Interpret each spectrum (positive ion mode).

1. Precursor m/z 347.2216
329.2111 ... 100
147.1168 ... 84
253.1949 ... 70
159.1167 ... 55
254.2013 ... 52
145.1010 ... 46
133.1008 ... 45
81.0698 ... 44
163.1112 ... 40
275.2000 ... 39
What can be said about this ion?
Precursor loses H2O to 329.2111. Low-mass fragments fit 159.1167 C12H15+, 147.1168 C11H15+, 145.1010 C11H13+, 133.1008 C10H13+, 81.0698 C6H9+. Observed at 216 s.

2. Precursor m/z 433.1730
433.1718 ... 100 "C23H26N2NaO5+ (precursor)"
86.0962 ... 5 "C5H12N+"
109.1009 ... 4 "C8H13+"
415.3213 ... 3
84.0809 ... 2 "C5H10N+"
123.0552 ... 2 "C6H7N2O+"
121.1010 ... 2 "C9H13+"
70.0652 ... 2 "C4H8N+"
145.1005 ... 1 "C11H13+"
131.0847 ... 1 "C10H11+"
Annotation?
Best ion formula, uncertain: C23H26N2NaO5+. A better scan would help confirm this. Observed at 228 s.

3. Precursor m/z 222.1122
194.1174 ... 100 "C11H16NO2+ (CO lost)"
138.0547 ... 91 "C7H8NO2+ (C5H8O lost)"
222.1121 ... 84 "C12H16NO3+ (precursor)"
148.1121 ... 47 "C10H14N+ (C2H2O3 lost)"
110.0599 ... 46 "C6H8NO+"
199.9966 ... 45
82.0651 ... 45 "C5H8N+"
176.9803 ... 35
163.0388 ... 35 "C9H7O3+ (C3H9N lost)"
178.1223 ... 32 "C11H16NO+ (CO2 lost)"
What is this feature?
Likely formula C12H15NO3 ([M+H]+, ion C12H16NO3+). Observed at 215 s.
Structure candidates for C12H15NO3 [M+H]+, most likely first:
- CCC(C)C1C(=O)OCc2ccc(C=O)n21: 42%
- Cc1ccc(C=O)n1C1C(=O)OC(C)C1C (in silico): 3%
- none of these: 55%

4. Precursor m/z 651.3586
341.1858 ... 100 "C20H25N2O3+"
311.1739 ... 86 "C19H23N2O2+"
86.0965 ... 68 "C5H12N+"
359.1957 ... 67 "C20H27N2O4+"
264.1223 ... 59 "C14H18NO4+"
369.1817 ... 54 "C21H25N2O4+"
337.1173 ... 38 "C19H17N2O4+"
229.1548 ... 36 "C11H21N2O3+"
212.1271 ... 36 "C11H18NO3+"
339.1695 ... 33 "C20H23N2O3+"
Best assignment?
Best ion formula, uncertain: C32H51N4O10+. Observed at 207 s.

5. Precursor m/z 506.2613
506.2620 ... 100 "C27H37N3NaO5+ (precursor)"
86.0964 ... 11 "C5H12N+"
120.0809 ... 7 "C8H10N+"
84.0808 ... 7 "C5H10N+"
70.0653 ... 4 "C4H8N+"
157.1335 ... 2 "C8H17N2O+"
72.0809 ... 2 "C4H10N+"
129.1021 ... 2 "C6H13N2O+"
110.0708 ... 2 "C5H8N3+"
116.0703 ... 1 "C5H10NO2+"
Best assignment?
[M+Na]+ of C27H37N3O5; best candidate, uncertain: CC(=O)NCCCCN(CCCNC(=O)CCc1ccc(O)cc1)C(=O)CCc1ccc(O)cc1. This ion alone may not settle the call. Observed at 205 s.

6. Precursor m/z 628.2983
159.0916 ... 100 "C10H11N2+"
628.2993 ... 98 "C34H43N3NaO7+ (precursor)"
351.1346 ... 46
86.0963 ... 35 "C5H12N+"
120.0804 ... 25 "C8H10N+"
368.1604 ... 20
130.0650 ... 12 "C9H8N+"
233.1650 ... 11 "C14H21N2O+"
144.0805 ... 11 "C10H10N+"
184.0735 ... 9 "C10H11NNaO+"
What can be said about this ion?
Best ion formula, uncertain: C34H43N3NaO7+. This ion alone may not settle the call. Observed at 225 s.

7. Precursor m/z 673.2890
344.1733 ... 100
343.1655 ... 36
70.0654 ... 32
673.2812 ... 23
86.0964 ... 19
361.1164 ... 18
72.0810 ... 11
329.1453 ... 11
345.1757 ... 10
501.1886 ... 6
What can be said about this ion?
Low-mass fragments fit 86.0964 C5H12N+, 72.0810 C4H10N+, 70.0654 C4H8N+. Often a marker: 86.0964 (leucine or isoleucine immonium), 70.0654 (proline immonium); isomers are possible. Observed at 206 s.

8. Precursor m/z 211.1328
147.1167 ... 100 "C11H15+ (CH2O2 + H2O lost)"
81.0700 ... 54 "C6H9+"
119.0855 ... 35 "C9H11+ (C3H8O3 lost)"
105.0698 ... 31 "C8H9+"
123.1168 ... 30 "C9H15+ (C3H4O3 lost)"
157.1012 ... 30 "C12H13+ (3 H2O lost)"
175.1115 ... 29 "C12H15O+ (2 H2O lost)"
165.1273 ... 28 "C11H17O+ (CH2O2 lost)"
91.0541 ... 26 "C7H7+"
149.0596 ... 18 "C9H9O2+ (C3H10O lost)"
Best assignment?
A weak lead: FA 12:2;O2, C12H20O4, [M+H-H2O]+. Observed at 203 s.

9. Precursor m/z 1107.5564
141.0182 ... 100 "C6H5O4+"
439.3560 ... 74 "C30H47O2+"
421.3439 ... 67
97.0284 ... 60 "C5H5O2+"
85.0283 ... 60 "C4H5O2+"
145.0497 ... 51 "C6H9O4+"
163.0603 ... 44 "C6H11O5+"
95.0856 ... 39 "C7H11+"
109.1013 ... 38 "C8H13+"
149.1324 ... 36 "C11H17+"
What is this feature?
Tentatively CC1(C)CC2C3=CCC4C5(C)CCC(OC6OC(C(=O)O)C(O)C(O)C6OC6OC(CO)C(O)C(O)C6OC6OC(CO)C(O)C(O)C6O)C(C)(CO)C5CCC4(C)C3(C)CCC2(C)C(OC2OCC(O)C(O)C2O)C1O or a related isomer (C53H86O24, [M+H]+). Observed at 224 s.
Structure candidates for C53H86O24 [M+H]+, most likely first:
- Soyasaponin A2, CC1(C)CC2C3=CCC4C5(C)CCC(OC6OC(C(=O)O)C(O)C(O)C6OC6OC(CO)C(O)C(O)C6O)C(C)(CO)C5CCC4(C)C3(C)CCC2(C)C(OC2OCC(O)C(OC3OC(CO)C(O)C(O)C3O)C2O)C1O: 30%
- CC1(C)CC2C3=CCC4C5(C)CCC(OC6OC(C(=O)O)C(O)C(O)C6OC6OC(CO)C(O)C(O)C6O)C(C)(CO)C5CCC4(C)C3(C)CCC2(C)C(OC2OCC(O)C(O)C2OC2OC(CO)C(O)C(O)C2O)C1O: 12%
- CC1(C)CC2C3=CCC4C5(C)CCC(OC6OC(C(=O)O)C(O)C(O)C6OC6OC(CO)C(O)C(O)C6OC6OC(CO)C(O)C(O)C6O)C(C)(CO)C5CCC4(C)C3(C)CCC2(C)C(OC2OCC(O)C(O)C2O)C1O: 6%
- CC1(C)CC(O)C2(CO)C(O)CC3(C)C(=CCC4C5(C)CCC(OC6OC(C(=O)O)C(O)C(OC7OCC(O)C(O)C7OC7OC(CO)C(O)C(O)C7O)C6OC6OC(CO)C(O)C(O)C6O)C(C)(C)C5CCC43C)C2C1: 6%
- none of these: 46%

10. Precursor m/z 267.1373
107.0491 ... 100 "C7H7O+"
133.0647 ... 32 "C9H9O+"
267.1395 ... 22 "C18H19O2+ (precursor)"
147.0802 ... 19 "C10H11O+"
159.0806 ... 18 "C11H11O+"
121.0647 ... 9 "C8H9O+"
173.0951 ... 6 "C12H13O+ (C6H6O lost)"
135.0803 ... 4
222.1122 ... 4
87.0441 ... 3
Which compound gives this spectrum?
Likely formula C18H18O2 ([M+H]+, ion C18H19O2+). Observed at 224 s.
Structure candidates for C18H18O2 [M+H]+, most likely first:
- 4b,5,6,10b,11,12-hexahydrochrysene-2,8-diol, Oc1ccc2c(c1)CCC1c3ccc(O)cc3CCC21: 8%
- Oc1ccc2c(c1)CCC1(C2)Cc2ccc(O)cc2C1: 5%
- Oc1ccc2c(c1)CC1(CC2)Cc2ccc(O)cc2C1: 4%
- none of these: 83%

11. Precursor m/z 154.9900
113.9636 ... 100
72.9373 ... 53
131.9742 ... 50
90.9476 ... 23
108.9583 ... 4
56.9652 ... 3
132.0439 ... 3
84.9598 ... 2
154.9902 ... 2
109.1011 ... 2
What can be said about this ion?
Likely inorganic or metal-containing ion. Observed at 215 s.

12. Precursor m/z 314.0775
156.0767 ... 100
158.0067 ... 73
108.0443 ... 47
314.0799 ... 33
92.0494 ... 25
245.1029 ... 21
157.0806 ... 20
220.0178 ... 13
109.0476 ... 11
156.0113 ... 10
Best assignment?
Low-mass fragments fit 156.0767 C6H10N3O2+, 108.0443 C6H6NO+, 92.0494 C6H6N+. Observed at 218 s.

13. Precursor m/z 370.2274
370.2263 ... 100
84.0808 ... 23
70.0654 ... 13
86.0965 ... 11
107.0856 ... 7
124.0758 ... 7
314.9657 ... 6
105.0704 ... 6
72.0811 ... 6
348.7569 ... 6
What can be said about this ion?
Low-mass fragments fit 124.0758 C7H10NO+, 107.0856 C8H11+, 105.0704 C8H9+, 86.0965 C5H12N+, 84.0808 C5H10N+, 72.0811 C4H10N+, 70.0654 C4H8N+. Often a marker: 86.0965 (leucine or isoleucine immonium), 84.0808 (lysine or pipecolate immonium), 70.0654 (proline immonium); isomers are possible. Observed at 224 s.

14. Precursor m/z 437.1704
378.0975 ... 100 "C21H16NO6+ (C3H9N lost)"
420.1432 ... 91 "C24H22NO6+ (NH3 lost)"
72.0809 ... 69 "C4H10N+"
70.0654 ... 24 "C4H8N+"
89.0599 ... 22
349.0717 ... 20 "C20H13O6+ (C4H12N2 lost)"
86.0966 ... 19 "C5H12N+"
84.0809 ... 19 "C5H10N+"
379.1013 ... 9
133.0859 ... 7
What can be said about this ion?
Best ion formula, uncertain: C24H25N2O6+. Observed at 209 s.

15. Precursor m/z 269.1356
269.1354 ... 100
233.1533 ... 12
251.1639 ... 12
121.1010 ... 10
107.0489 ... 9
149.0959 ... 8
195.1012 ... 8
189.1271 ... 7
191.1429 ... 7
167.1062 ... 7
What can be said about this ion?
Not annotated. Observed at 203 s.

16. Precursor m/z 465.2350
465.2354 ... 100 "C22H33N4O7+ (precursor)"
70.0653 ... 16 "C4H8N+"
86.0964 ... 9 "C5H12N+"
156.0763 ... 9 "C6H10N3O2+"
110.0714 ... 8 "C5H8N3+"
285.1848 ... 5 "C19H25O2+"
84.0808 ... 5 "C5H10N+"
72.0810 ... 3 "C4H10N+"
81.0699 ... 3 "C6H9+"
107.0855 ... 3 "C8H11+"
Annotation?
Best ion formula, uncertain: C22H33N4O7+. This spectrum alone may not be enough to confirm it. Observed at 204 s.
Structure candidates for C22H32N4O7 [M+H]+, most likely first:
- CC(O)C(NC(=O)C(NC(=O)C1CCCN1C(=O)C(N)Cc1ccccc1)C(C)O)C(=O)O (in silico): 11%
- none of these: 89%

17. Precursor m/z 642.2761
136.0756 ... 100 "C8H10NO+"
74.0602 ... 32 "C3H8NO+"
188.0706 ... 27 "C11H10NO2+"
86.0965 ... 22 "C5H12N+"
70.0654 ... 20 "C4H8N+"
72.0811 ... 19 "C4H10N+"
306.1445 ... 18 "C15H20N3O4+"
205.0972 ... 17 "C11H13N2O2+"
319.1256 ... 8 "C11H19N4O7+"
120.0806 ... 7 "C8H10N+"
What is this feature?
Likely formula C31H39N5O10 ([M+H]+, ion C31H40N5O10+). Observed at 209 s.
Structure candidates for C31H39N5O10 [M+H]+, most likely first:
- CC(O)C(=O)NC(C(=O)NC(Cc1ccc(O)cc1)C(=O)NC(C(=O)NC(Cc1c[nH]c2ccccc12)C(=O)O)C(C)O)C(C)O (in silico): 10%
- none of these: 90%

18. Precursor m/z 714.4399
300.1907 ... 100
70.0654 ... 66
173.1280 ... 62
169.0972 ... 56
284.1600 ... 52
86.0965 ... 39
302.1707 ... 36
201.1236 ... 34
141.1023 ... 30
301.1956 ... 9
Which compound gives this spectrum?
Low-mass fragments fit 169.0972 C8H13N2O2+, 141.1023 C7H13N2O+, 86.0965 C5H12N+, 70.0654 C4H8N+. Often a marker: 86.0965 (leucine or isoleucine immonium), 70.0654 (proline immonium); isomers are possible. Observed at 221 s.

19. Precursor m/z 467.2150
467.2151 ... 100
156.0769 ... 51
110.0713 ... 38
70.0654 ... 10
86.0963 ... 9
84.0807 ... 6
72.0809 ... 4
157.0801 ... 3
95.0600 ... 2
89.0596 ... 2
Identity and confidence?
Best ion formula, uncertain: C24H32N2NaO6+. This ion alone may not settle the call. Observed at 206 s.

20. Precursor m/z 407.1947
407.1957 ... 100 "C22H28N2NaO4+ (precursor)"
120.0807 ... 15 "C8H10N+"
234.1238 ... 14 "C14H18O3+•"
86.0966 ... 7 "C5H12N+"
217.0970 ... 4 "C12H13N2O2+"
130.0646 ... 4 "C9H8N+"
84.0807 ... 3 "C5H10N+"
175.0859 ... 3 "C10H11N2O+"
70.0653 ... 2 "C4H8N+"
89.0594 ... 1
Annotation?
Likely formula C22H28N2O4 ([M+Na]+, ion C22H28N2NaO4+). This ion alone may not settle the call. Observed at 205 s.

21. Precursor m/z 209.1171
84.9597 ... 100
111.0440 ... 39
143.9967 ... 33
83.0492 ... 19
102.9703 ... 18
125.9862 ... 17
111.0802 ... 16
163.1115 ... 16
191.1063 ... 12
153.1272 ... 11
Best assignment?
Composition C12H17O3+; not identified further. Possibly formed in the source. Some main peaks are unassigned, so the spectrum may be mixed. Observed at 212 s.

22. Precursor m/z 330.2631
177.0545 ... 100
294.2428 ... 82 "C18H32NO2+ (2 H2O lost)"
145.0285 ... 51
57.0703 ... 47 "C4H9+"
60.0449 ... 45 "C2H6NO+"
82.0652 ... 37 "C5H8N+"
276.2317 ... 30 "C18H30NO+ (3 H2O lost)"
91.0542 ... 29 "C7H7+"
93.0699 ... 29 "C7H9+"
122.0965 ... 26 "C8H12N+"
What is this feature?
Likely formula C18H35NO4 ([M+H]+, ion C18H36NO4+). Observed at 228 s.

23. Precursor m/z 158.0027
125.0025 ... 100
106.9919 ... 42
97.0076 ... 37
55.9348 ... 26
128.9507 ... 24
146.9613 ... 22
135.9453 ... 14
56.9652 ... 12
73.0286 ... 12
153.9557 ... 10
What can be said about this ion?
No annotation. Observed at 209 s.

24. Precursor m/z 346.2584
60.0448 ... 100
173.1171 ... 17 "C9H17O3+"
346.2587 ... 15 "C18H36NO5+ (precursor)"
211.1328 ... 15
328.2475 ... 13 "C18H34NO4+ (H2O lost)"
81.0699 ... 12 "C6H9+"
142.1227 ... 12
109.1009 ... 11 "C8H13+"
99.0804 ... 11 "C6H11O+"
196.1329 ... 7
Best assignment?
Composition C18H36NO5+; not identified further. A better scan would help confirm this. Observed at 220 s.

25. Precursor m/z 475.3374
293.2107 ... 100
311.2209 ... 90 "C18H31O4+"
84.0808 ... 85 "C5H10N+"
130.0862 ... 77 "C6H12NO2+"
343.2229 ... 65 "C17H31N2O5+"
189.1234 ... 51 "C8H17N2O3+"
139.1116 ... 43 "C9H15O+"
155.1067 ... 33 "C9H15O2+"
173.1173 ... 32 "C9H17O3+"
128.0705 ... 28 "C6H10NO2+"
Best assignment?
Best ion formula, uncertain: C24H47N2O7+. Observed at 214 s.

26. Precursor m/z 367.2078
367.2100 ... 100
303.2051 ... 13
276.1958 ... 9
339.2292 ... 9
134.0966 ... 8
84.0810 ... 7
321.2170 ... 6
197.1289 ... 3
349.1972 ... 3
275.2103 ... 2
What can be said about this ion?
Precursor loses H2O to 349.1972. Low-mass fragments fit 134.0966 C9H12N+, 84.0810 C5H10N+. Often a marker: 84.0810 (lysine or pipecolate immonium); isomers are possible. Observed at 227 s.

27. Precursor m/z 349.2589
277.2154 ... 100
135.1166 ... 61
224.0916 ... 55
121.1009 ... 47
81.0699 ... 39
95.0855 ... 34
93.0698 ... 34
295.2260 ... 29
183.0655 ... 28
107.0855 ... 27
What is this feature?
Low-mass fragments fit 135.1166 C10H15+, 121.1009 C9H13+, 107.0855 C8H11+, 95.0855 C7H11+, 93.0698 C7H9+, 81.0699 C6H9+. Observed at 211 s.

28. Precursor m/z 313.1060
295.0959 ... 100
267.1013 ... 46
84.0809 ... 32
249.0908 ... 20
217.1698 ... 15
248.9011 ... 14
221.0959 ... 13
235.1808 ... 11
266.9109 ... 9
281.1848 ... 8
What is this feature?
Precursor loses H2O to 295.0959, CH2O2 to 267.1013, CH2O2 + H2O to 249.0908. Low-mass fragments fit 84.0809 C5H10N+. Often a marker: 84.0809 (lysine or pipecolate immonium); isomers are possible. Formula candidates: C10H21N2O7S+ (score 0.44, explains 57%). Observed at 207 s.

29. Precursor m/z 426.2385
120.0807 ... 100 "C8H10N+"
233.1646 ... 38 "C14H21N2O+"
86.0964 ... 34 "C5H12N+"
261.1594 ... 9 "C15H21N2O2+"
267.1488 ... 8 "C17H19N2O+"
279.1701 ... 5 "C15H23N2O3+"
166.0864 ... 5 "C9H12NO2+"
121.0838 ... 3
234.1678 ... 2
295.1433 ... 2
What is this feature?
Tentatively Leu-Phe-Phe, CC(C)CC(N)C(=O)NC(Cc1ccccc1)C(=O)NC(Cc1ccccc1)C(=O)O or a related isomer (C24H31N3O4, [M+H]+). Class: Polypeptides. Observed at 219 s.
Structure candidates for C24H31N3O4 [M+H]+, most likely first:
- Phe-Leu-Phe, CC(C)CC(NC(=O)C(N)Cc1ccccc1)C(=O)NC(Cc1ccccc1)C(=O)O: 25%
- Leu-Phe-Phe, CC(C)CC(N)C(=O)NC(Cc1ccccc1)C(=O)NC(Cc1ccccc1)C(=O)O: 14%
- Phe-Phe-Leu, CC(C)CC(NC(=O)C(Cc1ccccc1)NC(=O)C(N)Cc1ccccc1)C(=O)O: 4%
- Phe-Ile-Phe, CCC(C)C(NC(=O)C(N)Cc1ccccc1)C(=O)NC(Cc1ccccc1)C(=O)O: 3%
- none of these: 54%

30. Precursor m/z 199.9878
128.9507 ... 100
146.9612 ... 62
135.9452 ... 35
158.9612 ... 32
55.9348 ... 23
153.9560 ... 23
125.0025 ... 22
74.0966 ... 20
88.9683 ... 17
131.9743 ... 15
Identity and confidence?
Likely inorganic or metal-containing ion. Observed at 227 s.

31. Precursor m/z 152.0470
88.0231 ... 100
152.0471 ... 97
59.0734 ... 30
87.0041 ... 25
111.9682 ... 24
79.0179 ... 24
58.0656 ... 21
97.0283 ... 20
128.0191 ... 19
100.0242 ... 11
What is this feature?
Composition C6H11KNO+; not identified further. This ion alone may not settle the call. Some main peaks are unassigned, so the spectrum may be mixed. Observed at 221 s.

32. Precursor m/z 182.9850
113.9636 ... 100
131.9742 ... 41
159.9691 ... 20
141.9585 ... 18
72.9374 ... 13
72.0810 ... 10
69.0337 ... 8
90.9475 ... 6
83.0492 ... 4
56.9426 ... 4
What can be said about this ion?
Likely inorganic or metal-containing ion. Observed at 210 s.

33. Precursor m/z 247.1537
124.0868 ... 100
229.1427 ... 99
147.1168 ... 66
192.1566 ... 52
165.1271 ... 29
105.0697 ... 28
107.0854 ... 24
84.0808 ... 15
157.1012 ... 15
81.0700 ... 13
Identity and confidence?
Precursor loses H2O to 229.1427. Low-mass fragments fit 124.0868 C6H10N3+, 84.0808 C5H10N+, 81.0700 C6H9+. Observed at 204 s.

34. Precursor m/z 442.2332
206.1175 ... 100 "C12H16NO2+"
136.0757 ... 92 "C8H10NO+"
120.0807 ... 79 "C8H10N+"
130.1227 ... 59 "C7H16NO+"
283.1438 ... 46 "C17H19N2O2+"
295.2013 ... 34 "C16H27N2O3+"
278.1750 ... 21 "C16H24NO3+"
277.1896 ... 19 "C16H25N2O2+"
130.0862 ... 17 "C6H12NO2+"
86.0965 ... 17 "C5H12N+"
Best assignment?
Likely formula C24H31N3O5 ([M+H]+, ion C24H32N3O5+). Class: Carboxylic acids and derivatives. Observed at 202 s.
Structure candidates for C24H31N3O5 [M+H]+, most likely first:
- Tyr-Phe-Leu, CC(C)CC(NC(=O)C(Cc1ccccc1)NC(=O)C(N)Cc1ccc(O)cc1)C(=O)O: 9%
- Phe-Tyr-Leu, CC(C)CC(NC(=O)C(Cc1ccc(O)cc1)NC(=O)C(N)Cc1ccccc1)C(=O)O: 8%
- Phe-Tyr-Ile, CCC(C)C(NC(=O)C(Cc1ccc(O)cc1)NC(=O)C(N)Cc1ccccc1)C(=O)O: 6%
- Tyr-Phe-Ile, CCC(C)C(NC(=O)C(Cc1ccccc1)NC(=O)C(N)Cc1ccc(O)cc1)C(=O)O: 4%
- none of these: 73%

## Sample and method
Organism or sample type: Mus musculus
Mass spectrometer: Q Exactive
Preparation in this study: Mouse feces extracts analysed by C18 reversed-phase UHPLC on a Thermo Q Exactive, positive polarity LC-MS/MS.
Sample metadata: medium: normal chow diet; material: feces; genotype: wild type
Study: SEED - Fpr1
Accession: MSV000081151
